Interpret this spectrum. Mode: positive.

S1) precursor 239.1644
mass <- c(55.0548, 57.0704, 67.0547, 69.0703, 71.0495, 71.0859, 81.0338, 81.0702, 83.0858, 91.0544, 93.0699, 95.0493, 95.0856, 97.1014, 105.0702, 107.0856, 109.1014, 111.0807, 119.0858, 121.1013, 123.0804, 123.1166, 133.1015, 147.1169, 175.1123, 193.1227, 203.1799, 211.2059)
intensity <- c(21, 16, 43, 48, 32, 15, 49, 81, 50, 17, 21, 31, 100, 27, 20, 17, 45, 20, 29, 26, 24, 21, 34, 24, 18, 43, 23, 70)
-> Ion C14H23O3+, likely [M+H]+ of C14H22O3; structure open. It comes off at 4.4 min.
Fragment ions: 55.0548 = C4H7+; 57.0704 = C4H9+; 67.0547 = C5H7+; 69.0703 = C5H9+; 71.0495 = C4H7O+; 71.0859 = C5H11+; 81.0338 = C5H5O+; 81.0702 = C6H9+; 83.0858 = C6H11+; 91.0544 = C7H7+; 93.0699 = C7H9+; 95.0493 = C6H7O+; 95.0856 = C7H11+; 97.1014 = C7H13+; 105.0702 = C8H9+; 107.0856 = C8H11+; 109.1014 = C8H13+; 111.0807 = C7H11O+; 119.0858 = C9H11+; 121.1013 = C9H13+; 123.1166 = C9H15+; 133.1015 = C10H13+; 147.1169 = C11H15+; 175.1123 = C12H15O+; 193.1227 = C12H17O2+
Structure candidates for C14H22O3 [M+H]+, most likely first: 0.13 CCOC(=O)CCCCCCCc1ccco1 (in silico); 0.03 methyl 9-(furan-2-yl)nonanoate, COC(=O)CCCCCCCCc1ccco1; 0.84 other

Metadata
Species: Homo sapiens
Acquired on: Q Exactive
Material: skin swab
Dataset: Pharm vs Control Skin study
Keywords: Skin, Metabolomics, Drugs
